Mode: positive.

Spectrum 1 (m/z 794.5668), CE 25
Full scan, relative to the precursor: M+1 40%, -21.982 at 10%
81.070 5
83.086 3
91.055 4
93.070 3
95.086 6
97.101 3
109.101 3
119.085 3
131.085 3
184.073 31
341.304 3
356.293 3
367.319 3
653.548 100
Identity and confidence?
Composition C45H81NO8P+; not identified further. Retention time: 10.2 min.

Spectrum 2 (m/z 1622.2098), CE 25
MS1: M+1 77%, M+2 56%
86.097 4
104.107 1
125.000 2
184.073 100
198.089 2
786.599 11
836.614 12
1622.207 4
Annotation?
Tentative composition C90H172N2NaO16P2+. Retention time: 10.2 min.
Peaks:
- 86.097 C5H12N+
- 1622.207 C90H172N2NaO16P2+ (precursor)

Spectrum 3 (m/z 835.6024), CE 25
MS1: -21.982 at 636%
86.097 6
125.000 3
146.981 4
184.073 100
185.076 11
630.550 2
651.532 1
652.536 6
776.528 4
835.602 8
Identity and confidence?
Lipid PC 40:6 (C48H84NO8P, [M+H]+); chains and positions are not fixed. The selected precursor is its M+1 isotope peak. Confidence 0.91. Retention time: 10.2 min.

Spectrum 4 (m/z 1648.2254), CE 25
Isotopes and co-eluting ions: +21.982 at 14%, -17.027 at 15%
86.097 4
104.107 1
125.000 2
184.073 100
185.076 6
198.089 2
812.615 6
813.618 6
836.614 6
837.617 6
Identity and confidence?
Tentative composition C94H173N2O16P2+. Retention time: 10.2 min.
Peaks:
- 86.097 C5H12N+
- 184.073 C5H15NO4P+

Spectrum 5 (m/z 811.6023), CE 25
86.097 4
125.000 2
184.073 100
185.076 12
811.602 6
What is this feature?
Lipid PC 38:4 (C46H84NO8P, [M+H]+); chains and positions are not fixed. The selected precursor is its M+1 isotope peak. Confidence 0.93. Retention time: 10.3 min.

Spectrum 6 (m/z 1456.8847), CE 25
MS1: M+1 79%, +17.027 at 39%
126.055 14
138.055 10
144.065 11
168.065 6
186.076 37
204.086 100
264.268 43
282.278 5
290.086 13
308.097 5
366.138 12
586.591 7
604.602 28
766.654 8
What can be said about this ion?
C71H130N3O27+; most likely C71H129N3O27 as [M+H]+. No structure assigned. Class: Sphingolipids. Confidence 0.88. Retention time: 10.3 min.
Candidates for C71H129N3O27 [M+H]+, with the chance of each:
- CCCCCCCCCCCCCC=CC(O)C(COC1OC(CO)C(OC2OC(CO)C(OC3OC(CO)C(O)C(O)C3NC(C)=O)C(OC3(C(=O)O)CC(O)C(NC(=O)CO)C(C(O)C(O)CO)O3)C2O)C(O)C1O)NC(=O)CCCCCCCCCCCCCCCCCCCCC (0.46)
- other (0.54)
Peaks:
- 126.055 C6H8NO2+
- 138.055 C7H8NO2+
- 144.065 C6H10NO3+
- 168.065 C8H10NO3+
- 186.076 C8H12NO4+
- 204.086 C8H14NO5+
- 264.268 C18H34N+
- 366.138 C24H18N2O2+•

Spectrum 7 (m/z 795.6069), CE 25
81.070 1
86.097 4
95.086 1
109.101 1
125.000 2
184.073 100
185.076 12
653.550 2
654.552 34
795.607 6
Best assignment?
Probably PC O-38:5, C46H84NO7P, as [M+H]+. The selected precursor is its M+1 isotope peak. Confidence 0.78. The spectrum may be mixed. Retention time: 10.3 min.

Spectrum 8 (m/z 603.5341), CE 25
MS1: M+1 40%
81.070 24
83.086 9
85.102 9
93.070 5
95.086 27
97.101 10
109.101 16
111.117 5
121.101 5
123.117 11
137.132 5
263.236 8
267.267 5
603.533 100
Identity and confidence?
C39H71O4+; most likely C39H72O5 as [M+H-H2O]+. No structure assigned. Class: Glycerolipids. Confidence 0.88. Retention time: 10.3 min.
Peaks:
- 81.070 C6H9+
- 83.086 C6H11+
- 85.102 C6H13+
- 93.070 C7H9+
- 95.086 C7H11+
- 97.101 C7H13+
- 109.101 C8H13+
- 111.117 C8H15+
- 121.101 C9H13+
- 123.117 C9H15+
- 137.132 C10H17+
- 603.533 C39H71O4+ (precursor)

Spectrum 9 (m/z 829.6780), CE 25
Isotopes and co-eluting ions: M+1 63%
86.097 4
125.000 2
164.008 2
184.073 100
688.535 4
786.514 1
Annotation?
Tentative composition C47H94N2O7P+. Confidence 0.64. Retention time: 10.4 min.
Peaks:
- 86.097 C5H12N+
- 184.073 C5H15NO4P+

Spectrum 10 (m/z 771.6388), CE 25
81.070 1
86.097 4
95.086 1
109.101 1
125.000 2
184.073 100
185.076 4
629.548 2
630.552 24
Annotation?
Tentatively the lipid SM 39:2;O2 (C44H87N2O6P, [M+H]+). Confidence 0.55. The spectrum may be mixed. Retention time: 10.4 min.
Peaks:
- 86.097 C5H12N+
- 184.073 C5H15NO4P+

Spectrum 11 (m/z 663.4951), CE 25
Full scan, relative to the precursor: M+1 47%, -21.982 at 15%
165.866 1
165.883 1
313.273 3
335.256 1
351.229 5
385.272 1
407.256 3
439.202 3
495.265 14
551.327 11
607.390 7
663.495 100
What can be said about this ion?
Composition C41H68NaO5+; not identified further. This ion alone may not settle the call. Retention time: 10.4 min.

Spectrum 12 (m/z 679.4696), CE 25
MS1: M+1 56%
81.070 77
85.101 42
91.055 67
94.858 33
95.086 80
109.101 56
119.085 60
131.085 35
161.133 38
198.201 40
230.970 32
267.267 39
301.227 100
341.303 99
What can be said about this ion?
Composition C41H68KO5+; not identified further. Class: Glycerolipids. This ion alone may not settle the call. Confidence 0.98. Retention time: 10.4 min.
Peaks:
- 81.070 C6H9+
- 85.101 C6H13+
- 91.055 C7H7+
- 95.086 C7H11+
- 109.101 C8H13+
- 119.085 C9H11+
- 131.085 C10H11+
- 161.133 C12H17+

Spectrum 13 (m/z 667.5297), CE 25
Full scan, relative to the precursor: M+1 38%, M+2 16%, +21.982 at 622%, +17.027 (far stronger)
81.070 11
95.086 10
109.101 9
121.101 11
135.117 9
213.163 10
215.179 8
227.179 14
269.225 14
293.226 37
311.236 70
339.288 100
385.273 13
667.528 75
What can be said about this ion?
C43H71O5+; most likely C43H70O5 as [M+H]+. No structure assigned. Confidence 0.80. Retention time: 10.5 min.
Peaks:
- 81.070 C6H9+
- 95.086 C7H11+
- 109.101 C8H13+
- 121.101 C9H13+
- 135.117 C10H15+
- 213.163 C16H21+
- 215.179 C16H23+
- 227.179 C17H23+
- 293.226 C22H29+
- 339.288 C21H39O3+
- 385.273 C25H37O3+
- 667.528 C43H71O5+ (precursor)

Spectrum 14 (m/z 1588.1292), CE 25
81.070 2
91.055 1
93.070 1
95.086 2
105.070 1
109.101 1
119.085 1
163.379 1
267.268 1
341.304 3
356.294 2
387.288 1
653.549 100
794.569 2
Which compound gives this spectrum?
Composition C90H161N2O16P2+; not identified further. This ion alone may not settle the call. Much of the strong signal is not assigned to this ion. Retention time: 10.5 min.

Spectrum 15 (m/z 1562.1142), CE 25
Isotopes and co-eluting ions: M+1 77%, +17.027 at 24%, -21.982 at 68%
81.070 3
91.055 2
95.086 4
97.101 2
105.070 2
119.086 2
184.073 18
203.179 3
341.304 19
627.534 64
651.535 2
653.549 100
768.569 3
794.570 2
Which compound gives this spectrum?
Tentative composition C86H160N2NaO16P2+. This ion alone may not settle the call. Much of the strong signal is not assigned to this ion. Retention time: 10.5 min.

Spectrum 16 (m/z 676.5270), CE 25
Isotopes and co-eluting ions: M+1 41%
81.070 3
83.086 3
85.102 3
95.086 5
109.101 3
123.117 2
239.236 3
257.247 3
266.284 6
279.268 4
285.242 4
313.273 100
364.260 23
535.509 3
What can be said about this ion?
Composition C37H75NO7P+; not identified further. Retention time: 10.5 min.

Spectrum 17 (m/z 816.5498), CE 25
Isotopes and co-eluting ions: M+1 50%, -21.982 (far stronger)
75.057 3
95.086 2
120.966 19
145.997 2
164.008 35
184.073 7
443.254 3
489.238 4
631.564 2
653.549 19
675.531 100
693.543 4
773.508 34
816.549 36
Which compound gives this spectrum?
Composition C45H80NNaO8P+; not identified further. Retention time: 10.6 min.

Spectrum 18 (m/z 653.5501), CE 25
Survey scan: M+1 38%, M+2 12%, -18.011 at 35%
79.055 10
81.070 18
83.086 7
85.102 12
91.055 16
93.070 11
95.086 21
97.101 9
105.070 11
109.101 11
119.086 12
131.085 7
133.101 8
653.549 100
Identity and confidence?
Tentative composition C43H73O4+. Class: Glycerolipids. Confidence 0.88. Retention time: 10.6 min.
Peaks:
- 79.055 C6H7+
- 81.070 C6H9+
- 83.086 C6H11+
- 85.102 C6H13+
- 91.055 C7H7+
- 93.070 C7H9+
- 95.086 C7H11+
- 97.101 C7H13+
- 105.070 C8H9+
- 109.101 C8H13+
- 119.086 C9H11+
- 131.085 C10H11+
- 133.101 C10H13+
- 653.549 C43H73O4+ (precursor)

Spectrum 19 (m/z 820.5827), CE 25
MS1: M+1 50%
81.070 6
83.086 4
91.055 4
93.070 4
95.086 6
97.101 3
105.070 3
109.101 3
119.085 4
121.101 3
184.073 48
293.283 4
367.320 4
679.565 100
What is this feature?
Composition C47H83NO8P+; not identified further. Retention time: 10.6 min.

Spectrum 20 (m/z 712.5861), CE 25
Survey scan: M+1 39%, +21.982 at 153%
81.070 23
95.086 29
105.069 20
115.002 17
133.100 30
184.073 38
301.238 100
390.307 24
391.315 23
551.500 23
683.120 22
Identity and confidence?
Low-mass fragments fit 95.086 C7H11+, 81.070 C6H9+. No formula scored well. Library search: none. Retention time: 10.6 min.

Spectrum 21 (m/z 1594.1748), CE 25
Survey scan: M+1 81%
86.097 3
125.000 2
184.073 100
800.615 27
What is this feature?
Lipid PC 36:2 (C44H84NO8P, [2M+Na]+); chains and positions are not fixed. This ion alone may not settle the call. Confidence 0.90. Retention time: 10.6 min.

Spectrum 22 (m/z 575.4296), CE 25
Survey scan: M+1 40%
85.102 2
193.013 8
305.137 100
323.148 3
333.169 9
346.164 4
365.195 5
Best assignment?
Composition C35H59O6+; not identified further. Retention time: 10.6 min.

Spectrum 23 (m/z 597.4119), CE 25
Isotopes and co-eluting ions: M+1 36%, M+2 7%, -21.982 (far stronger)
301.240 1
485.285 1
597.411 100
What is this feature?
Composition C35H58NaO6+; not identified further. This ion alone may not settle the call. Retention time: 10.6 min.

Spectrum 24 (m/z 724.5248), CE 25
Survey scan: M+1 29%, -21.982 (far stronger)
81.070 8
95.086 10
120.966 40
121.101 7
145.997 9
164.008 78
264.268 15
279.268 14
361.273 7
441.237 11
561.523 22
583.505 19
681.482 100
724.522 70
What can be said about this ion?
Low-mass fragments fit 121.101 C9H13+, 95.086 C7H11+, 81.070 C6H9+. No formula scored well. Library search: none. Retention time: 10.6 min.

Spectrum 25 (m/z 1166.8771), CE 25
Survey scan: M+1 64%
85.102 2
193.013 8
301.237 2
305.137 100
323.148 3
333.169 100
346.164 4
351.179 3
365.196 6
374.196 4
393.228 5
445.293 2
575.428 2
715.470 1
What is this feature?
Composition C70H120NO12+; not identified further. This ion alone may not settle the call. Retention time: 10.7 min.

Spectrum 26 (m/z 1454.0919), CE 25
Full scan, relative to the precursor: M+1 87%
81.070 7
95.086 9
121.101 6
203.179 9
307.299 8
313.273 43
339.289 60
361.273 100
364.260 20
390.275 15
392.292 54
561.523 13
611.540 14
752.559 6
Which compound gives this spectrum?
Low-mass fragments fit 121.101 C9H13+, 95.086 C7H11+, 81.070 C6H9+. No formula scored well. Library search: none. Retention time: 10.7 min.

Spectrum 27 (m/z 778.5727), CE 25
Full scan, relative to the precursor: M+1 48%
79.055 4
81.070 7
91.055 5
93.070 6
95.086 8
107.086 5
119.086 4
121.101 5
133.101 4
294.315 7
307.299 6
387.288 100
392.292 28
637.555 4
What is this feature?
Composition C45H81NO7P+; not identified further. Retention time: 10.7 min.

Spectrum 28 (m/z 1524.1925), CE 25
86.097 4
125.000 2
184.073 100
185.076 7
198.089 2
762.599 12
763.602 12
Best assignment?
Probably PC 34:0, C42H84NO8P, as [2M+H]+. This ion alone may not settle the call. Confidence 0.86. Retention time: 10.8 min.
Peaks:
- 184.073 C5H15NO4P+

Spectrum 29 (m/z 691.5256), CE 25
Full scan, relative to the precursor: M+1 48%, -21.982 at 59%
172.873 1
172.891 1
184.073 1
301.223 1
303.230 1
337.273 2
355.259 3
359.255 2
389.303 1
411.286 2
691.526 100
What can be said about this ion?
Tentative composition C43H72NaO5+. Class: Glycerolipids. Confidence 0.84. Retention time: 10.8 min.
Peaks:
- 184.073 C9H12O4+•
- 303.230 C18H32NaO2+
- 359.255 C21H36NaO3+
- 389.303 C23H42NaO3+
- 411.286 C25H40NaO3+
- 691.526 C43H72NaO5+ (precursor)

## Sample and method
Species: Mus musculus
MS platform: Thermo Q Exactive Plus Orbitrap
Sample: treatment: 24 h fasting then N-acetylcysteine; genotype: wild type; method: positive mode, reversed phase C18; time: 3 h NAC; material: liver; chromatography: Reversed phase; ACQUITY UPLC CSH C18 (100 x 2.1mm,1.7um)
Study: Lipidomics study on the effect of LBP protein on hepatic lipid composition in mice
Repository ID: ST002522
